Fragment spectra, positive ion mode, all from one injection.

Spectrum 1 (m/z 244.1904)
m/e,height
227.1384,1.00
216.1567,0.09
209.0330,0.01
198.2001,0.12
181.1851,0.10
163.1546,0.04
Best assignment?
Composition C13H26NO3+; not identified further. A better scan would help confirm this. Much of the strong signal is not assigned to this ion. tR 10.2 min.

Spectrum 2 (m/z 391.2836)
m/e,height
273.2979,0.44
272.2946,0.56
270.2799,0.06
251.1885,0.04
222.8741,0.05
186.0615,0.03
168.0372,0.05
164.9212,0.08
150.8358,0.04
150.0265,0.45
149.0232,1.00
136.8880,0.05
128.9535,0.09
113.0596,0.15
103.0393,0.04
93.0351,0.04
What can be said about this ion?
Likely formula C24H38O4 ([M+H]+, ion C24H39O4+). tR 10.3 min.

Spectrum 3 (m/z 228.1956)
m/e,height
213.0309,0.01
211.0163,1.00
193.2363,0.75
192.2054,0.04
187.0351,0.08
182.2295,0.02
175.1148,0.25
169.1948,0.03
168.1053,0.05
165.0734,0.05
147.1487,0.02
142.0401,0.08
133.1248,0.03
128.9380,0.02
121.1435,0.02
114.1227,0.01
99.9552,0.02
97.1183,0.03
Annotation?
Tentative composition C13H26NO2+. Much of the strong signal is not assigned to this ion. tR 10.4 min.

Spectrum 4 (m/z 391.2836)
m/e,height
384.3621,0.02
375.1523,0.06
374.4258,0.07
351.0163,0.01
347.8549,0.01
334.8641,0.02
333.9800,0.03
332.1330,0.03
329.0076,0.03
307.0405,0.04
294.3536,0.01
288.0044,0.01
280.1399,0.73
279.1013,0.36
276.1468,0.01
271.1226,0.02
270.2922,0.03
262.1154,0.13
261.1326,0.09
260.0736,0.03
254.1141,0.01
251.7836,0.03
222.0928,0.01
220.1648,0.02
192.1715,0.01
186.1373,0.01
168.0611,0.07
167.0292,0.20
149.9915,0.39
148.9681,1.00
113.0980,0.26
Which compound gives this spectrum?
Composition C24H39O4+; not identified further. A better scan would help confirm this. Much of the strong signal is not assigned to this ion. tR 10.6 min.

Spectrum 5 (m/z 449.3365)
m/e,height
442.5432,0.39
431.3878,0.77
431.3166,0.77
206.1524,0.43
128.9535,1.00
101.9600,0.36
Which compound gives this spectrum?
Composition C26H45N2O4+; not identified further. A better scan would help confirm this. tR 10.6 min.

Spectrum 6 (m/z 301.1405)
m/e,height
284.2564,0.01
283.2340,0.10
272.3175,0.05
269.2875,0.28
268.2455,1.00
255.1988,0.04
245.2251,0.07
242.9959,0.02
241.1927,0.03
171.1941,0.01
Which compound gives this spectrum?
Tentative composition C16H22NaO4+. Much of the strong signal is not assigned to this ion. tR 10.7 min.

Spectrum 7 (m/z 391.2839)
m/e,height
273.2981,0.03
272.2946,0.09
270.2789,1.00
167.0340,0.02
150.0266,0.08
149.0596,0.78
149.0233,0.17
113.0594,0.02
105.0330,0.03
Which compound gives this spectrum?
Composition C24H39O4+; not identified further. A better scan would help confirm this. Much of the strong signal is not assigned to this ion. tR 10.8 min.

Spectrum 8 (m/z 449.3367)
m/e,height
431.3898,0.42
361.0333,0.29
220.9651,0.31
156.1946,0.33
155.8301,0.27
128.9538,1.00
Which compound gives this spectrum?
Tentative composition C26H45N2O4+. A better scan would help confirm this. tR 10.8 min.

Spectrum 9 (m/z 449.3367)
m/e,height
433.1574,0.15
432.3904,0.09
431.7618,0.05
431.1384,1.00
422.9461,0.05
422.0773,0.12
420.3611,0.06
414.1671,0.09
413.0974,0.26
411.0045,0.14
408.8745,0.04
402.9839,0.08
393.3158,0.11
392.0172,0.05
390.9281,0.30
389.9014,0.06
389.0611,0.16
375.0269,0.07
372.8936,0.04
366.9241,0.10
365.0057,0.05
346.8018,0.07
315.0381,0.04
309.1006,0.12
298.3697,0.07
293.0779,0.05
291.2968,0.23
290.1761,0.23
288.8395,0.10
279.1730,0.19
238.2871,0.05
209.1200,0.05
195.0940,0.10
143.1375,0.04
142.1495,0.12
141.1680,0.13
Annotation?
Tentative composition C26H45N2O4+. A better scan would help confirm this. Much of the strong signal is not assigned to this ion. tR 10.8 min.

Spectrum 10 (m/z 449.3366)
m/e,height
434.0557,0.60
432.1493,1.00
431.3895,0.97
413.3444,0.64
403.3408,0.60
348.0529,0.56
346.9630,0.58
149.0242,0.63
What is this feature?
Tentative composition C26H45N2O4+. A better scan would help confirm this. tR 10.9 min.

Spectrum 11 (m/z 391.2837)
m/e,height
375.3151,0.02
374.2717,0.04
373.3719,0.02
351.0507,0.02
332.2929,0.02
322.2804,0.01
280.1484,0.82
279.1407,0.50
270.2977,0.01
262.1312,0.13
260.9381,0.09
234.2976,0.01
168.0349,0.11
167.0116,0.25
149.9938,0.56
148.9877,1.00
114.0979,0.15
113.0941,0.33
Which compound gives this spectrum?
Composition C24H39O4+; not identified further. A better scan would help confirm this. Much of the strong signal is not assigned to this ion. tR 11.0 min.

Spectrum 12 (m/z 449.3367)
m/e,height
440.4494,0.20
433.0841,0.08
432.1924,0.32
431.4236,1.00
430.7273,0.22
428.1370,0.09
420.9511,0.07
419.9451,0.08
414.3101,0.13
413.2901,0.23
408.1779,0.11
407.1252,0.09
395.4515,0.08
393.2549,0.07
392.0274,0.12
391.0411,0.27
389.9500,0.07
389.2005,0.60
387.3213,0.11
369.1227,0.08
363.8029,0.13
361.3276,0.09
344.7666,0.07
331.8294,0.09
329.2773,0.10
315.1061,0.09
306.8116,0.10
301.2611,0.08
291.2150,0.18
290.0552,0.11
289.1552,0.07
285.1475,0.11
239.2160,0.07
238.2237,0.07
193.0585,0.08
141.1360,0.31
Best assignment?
Tentative composition C26H45N2O4+. A better scan would help confirm this. Much of the strong signal is not assigned to this ion. tR 11.1 min.

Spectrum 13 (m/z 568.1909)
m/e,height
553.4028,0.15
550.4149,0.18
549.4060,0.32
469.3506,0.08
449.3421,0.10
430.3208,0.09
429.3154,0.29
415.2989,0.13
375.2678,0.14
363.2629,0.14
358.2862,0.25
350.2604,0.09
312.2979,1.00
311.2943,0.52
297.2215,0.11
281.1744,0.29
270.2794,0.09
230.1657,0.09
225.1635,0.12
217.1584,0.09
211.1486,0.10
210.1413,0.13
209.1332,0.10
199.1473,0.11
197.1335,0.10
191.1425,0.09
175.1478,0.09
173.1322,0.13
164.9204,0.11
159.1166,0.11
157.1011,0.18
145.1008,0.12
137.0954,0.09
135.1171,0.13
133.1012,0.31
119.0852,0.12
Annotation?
Likely siloxane background ion. A better scan would help confirm this. Confidence 0.93. tR 11.2 min.

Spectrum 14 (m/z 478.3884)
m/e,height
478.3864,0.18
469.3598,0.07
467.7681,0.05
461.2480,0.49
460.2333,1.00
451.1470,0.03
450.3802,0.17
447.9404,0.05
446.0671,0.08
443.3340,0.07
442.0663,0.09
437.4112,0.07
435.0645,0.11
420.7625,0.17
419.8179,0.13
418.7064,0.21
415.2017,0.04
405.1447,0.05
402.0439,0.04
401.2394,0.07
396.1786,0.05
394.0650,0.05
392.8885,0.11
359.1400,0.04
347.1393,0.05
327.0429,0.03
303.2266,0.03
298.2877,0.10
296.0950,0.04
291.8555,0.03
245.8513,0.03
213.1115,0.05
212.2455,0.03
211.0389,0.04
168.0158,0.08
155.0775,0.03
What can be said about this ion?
Tentative composition C29H52NO4+. A better scan would help confirm this. Much of the strong signal is not assigned to this ion. tR 11.2 min.

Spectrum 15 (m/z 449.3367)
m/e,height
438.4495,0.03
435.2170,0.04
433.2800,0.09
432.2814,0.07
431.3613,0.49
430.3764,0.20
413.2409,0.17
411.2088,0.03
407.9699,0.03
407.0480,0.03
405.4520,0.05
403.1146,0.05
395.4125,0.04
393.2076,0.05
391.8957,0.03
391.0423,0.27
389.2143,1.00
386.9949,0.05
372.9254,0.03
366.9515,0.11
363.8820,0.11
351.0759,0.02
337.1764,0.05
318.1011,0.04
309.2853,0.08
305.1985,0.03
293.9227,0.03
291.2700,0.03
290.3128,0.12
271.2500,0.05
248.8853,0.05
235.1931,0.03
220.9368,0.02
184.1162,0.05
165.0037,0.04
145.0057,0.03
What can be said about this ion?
Tentative composition C26H45N2O4+. A better scan would help confirm this. Much of the strong signal is not assigned to this ion. tR 11.2 min.

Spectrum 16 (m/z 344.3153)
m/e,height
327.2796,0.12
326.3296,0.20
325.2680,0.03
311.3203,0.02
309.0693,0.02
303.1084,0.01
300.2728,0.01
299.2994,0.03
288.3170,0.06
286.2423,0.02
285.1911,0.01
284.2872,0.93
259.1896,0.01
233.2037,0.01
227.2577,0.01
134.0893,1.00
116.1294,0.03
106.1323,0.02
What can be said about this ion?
Tentative composition C20H42NO3+. A better scan would help confirm this. tR 11.2 min.

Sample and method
Organism: Homo sapiens
Method: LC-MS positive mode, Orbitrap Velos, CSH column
Extract: modified Folch chloroform/methanol
Material: plasma
Title: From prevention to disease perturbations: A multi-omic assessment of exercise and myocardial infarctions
